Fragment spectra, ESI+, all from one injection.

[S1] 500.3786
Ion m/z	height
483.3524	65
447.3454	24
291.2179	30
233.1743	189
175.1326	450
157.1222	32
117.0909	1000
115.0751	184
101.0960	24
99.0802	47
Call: [M+NH4]+ of C24H50O9, probably PPG (8), CC(O)COC(C)COC(C)COC(C)COC(C)COC(C)COC(C)COC(C)CO. Class: Organooxygen compounds. Estimated probability 0.77. Elutes at 223 s.
Ranked candidates for C24H50O9 [M+NH4]+: PPG (8), CC(O)COC(C)COC(C)COC(C)COC(C)COC(C)COC(C)COC(C)CO: 0.77 | OCCCOCCCOCCCOCCCOCCCOCCCOCCCOCCCO: 0.05 | CC(O)COC(C)COC(C)COC(C)COCC(C)OCC(C)OCC(C)OCC(C)O: 0.04 | other: 0.14
Assigned peaks: 99.0802: C6H11O+ | 115.0751: C6H11O2+ | 117.0909: C6H13O2+ | 175.1326: C9H19O3+ | 233.1743: C12H25O4+ | 483.3524: C24H51O9+ (loss of NH3)

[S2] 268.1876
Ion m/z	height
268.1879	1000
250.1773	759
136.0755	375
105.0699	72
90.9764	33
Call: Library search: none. Tentative formulas, best first: C13H27NNaO3+ (score 0.39, explains 89%). Losses from the precursor: H2O to 250.1773. Elutes at 224 s.

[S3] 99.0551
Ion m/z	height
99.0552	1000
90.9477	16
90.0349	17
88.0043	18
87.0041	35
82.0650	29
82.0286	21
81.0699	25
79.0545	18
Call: C4H7N2O+; most likely C4H6N2O as [M+H]+. No structure assigned. Elutes at 224 s.

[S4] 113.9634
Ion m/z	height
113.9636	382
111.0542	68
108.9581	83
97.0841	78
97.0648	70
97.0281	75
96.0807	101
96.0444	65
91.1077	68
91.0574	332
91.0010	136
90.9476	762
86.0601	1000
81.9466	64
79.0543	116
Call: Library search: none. No formula scored well. Elutes at 224 s.

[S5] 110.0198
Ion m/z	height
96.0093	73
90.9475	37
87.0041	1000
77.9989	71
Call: Likely magnesium adduct ion: MgC2H4N3O+. This scan alone may not settle the call. Estimated probability 0.90. Elutes at 225 s.

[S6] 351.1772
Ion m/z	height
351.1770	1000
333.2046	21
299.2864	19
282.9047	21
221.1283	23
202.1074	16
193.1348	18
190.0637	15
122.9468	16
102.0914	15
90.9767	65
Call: Ion formula probably C17H28NaO6+. Another ion of the same compound would help confirm this. Elutes at 225 s.

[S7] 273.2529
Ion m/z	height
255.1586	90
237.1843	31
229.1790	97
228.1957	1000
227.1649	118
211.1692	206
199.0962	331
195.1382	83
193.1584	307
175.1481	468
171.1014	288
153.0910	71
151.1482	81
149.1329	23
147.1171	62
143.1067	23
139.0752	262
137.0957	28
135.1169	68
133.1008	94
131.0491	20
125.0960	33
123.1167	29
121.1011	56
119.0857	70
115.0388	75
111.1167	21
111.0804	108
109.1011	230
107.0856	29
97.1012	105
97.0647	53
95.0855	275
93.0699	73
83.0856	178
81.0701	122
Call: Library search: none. No formula scored well. Losses from the precursor: C2H7N to 228.1957. Small ions: 97.1012 C7H13+, 83.0856 C6H11+. Elutes at 226 s.

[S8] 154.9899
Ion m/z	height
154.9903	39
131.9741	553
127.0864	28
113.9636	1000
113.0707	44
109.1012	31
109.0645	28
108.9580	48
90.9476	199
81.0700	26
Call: Likely inorganic or metal-containing ion. Estimated probability 0.80. Elutes at 238 s.

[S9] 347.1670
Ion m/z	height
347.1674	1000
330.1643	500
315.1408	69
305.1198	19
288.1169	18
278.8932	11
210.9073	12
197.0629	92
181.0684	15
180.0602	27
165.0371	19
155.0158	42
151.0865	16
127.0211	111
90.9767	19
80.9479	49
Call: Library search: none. Tentative formulas, best first: C20H27O3S+ (score 0.42, explains 79%). Losses from the precursor: CH4O to 315.1408. Elutes at 238 s.

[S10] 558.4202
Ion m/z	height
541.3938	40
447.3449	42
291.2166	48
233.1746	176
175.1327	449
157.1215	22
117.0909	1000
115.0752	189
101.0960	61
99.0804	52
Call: [M+NH4]+ of C27H56O10; best candidate, uncertain: PPG (9), CC(O)COC(C)COC(C)COC(C)COC(C)COC(C)COC(C)COC(C)COC(C)CO. Class: Organooxygen compounds. Estimated probability 0.67. Elutes at 240 s.
Ranked candidates for C27H56O10 [M+NH4]+: PPG (9), CC(O)COC(C)COC(C)COC(C)COC(C)COC(C)COC(C)COC(C)COC(C)CO: 0.67 | other: 0.33
Assigned peaks: 99.0804: C6H11O+ | 101.0960: C6H13O+ | 115.0752: C6H11O2+ | 117.0909: C6H13O2+ | 175.1327: C9H19O3+ | 233.1746: C12H25O4+ | 291.2166: C15H31O5+ | 541.3938: C27H57O10+ (loss of NH3)

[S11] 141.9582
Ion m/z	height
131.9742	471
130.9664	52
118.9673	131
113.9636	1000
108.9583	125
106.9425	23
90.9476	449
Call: Likely inorganic or metal-containing ion. Estimated probability 0.80. Elutes at 245 s.

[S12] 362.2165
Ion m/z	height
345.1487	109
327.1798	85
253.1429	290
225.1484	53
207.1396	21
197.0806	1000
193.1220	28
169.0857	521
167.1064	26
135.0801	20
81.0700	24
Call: C17H32NO7+; most likely C17H28O7 as [M+NH4]+. No structure assigned. Estimated probability 0.82. Elutes at 246 s.
Assigned peaks: 169.0857: C9H13O3+ | 197.0806: C10H13O4+ | 225.1484: C13H21O3+ | 253.1429: C14H21O4+ | 327.1798: C17H27O6+ (loss of H2O + NH3)

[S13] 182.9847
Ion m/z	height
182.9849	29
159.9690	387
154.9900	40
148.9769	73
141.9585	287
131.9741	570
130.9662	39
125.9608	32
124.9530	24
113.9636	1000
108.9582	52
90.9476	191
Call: Likely iron adduct ion: FeC5H7N2O2+. Estimated probability 0.91. Elutes at 247 s.

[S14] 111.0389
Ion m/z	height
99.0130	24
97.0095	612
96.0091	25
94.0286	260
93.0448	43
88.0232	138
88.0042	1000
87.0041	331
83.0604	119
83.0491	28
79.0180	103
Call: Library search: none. No formula scored well. Elutes at 249 s.

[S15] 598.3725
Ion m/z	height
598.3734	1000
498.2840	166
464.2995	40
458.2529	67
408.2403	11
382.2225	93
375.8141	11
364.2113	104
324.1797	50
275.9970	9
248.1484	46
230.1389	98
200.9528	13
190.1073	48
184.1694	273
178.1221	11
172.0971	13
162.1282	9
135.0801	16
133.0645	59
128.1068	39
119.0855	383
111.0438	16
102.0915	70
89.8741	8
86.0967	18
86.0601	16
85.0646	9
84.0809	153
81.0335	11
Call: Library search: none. Tentative formulas, best first: C35H52NO7+ (score 0.67, explains 100%). Under C35H52NO7+: peaks explained: 498.2840 C29H40NO6+, 464.2995 C26H42NO6+, 458.2529 C26H36NO6+, 382.2225 C20H32NO6+, 364.2113 C20H30NO5+, 324.1797 C17H26NO5+, 248.1484 C11H22NO5+, 230.1389 C11H20NO4+, 190.1073 C8H16NO4+, 184.1694 C11H22NO+, 135.0801 C9H11O+, 133.0645 C9H9O+, 128.1068 C7H14NO+, 119.0855 C9H11+, 111.0438 C6H7O2+, 102.0915 C5H12NO+, 86.0967 C5H12N+, 86.0601 C4H8NO+, 84.0809 C5H10N+. Elutes at 251 s.

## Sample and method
Species: Homo sapiens
Acquired on: Q Exactive
Clinical group: no disease reported
Extract: methanol-water (1:1)
Method: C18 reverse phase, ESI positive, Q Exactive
Material: tooth powder
Title: phase2 1000 teeth
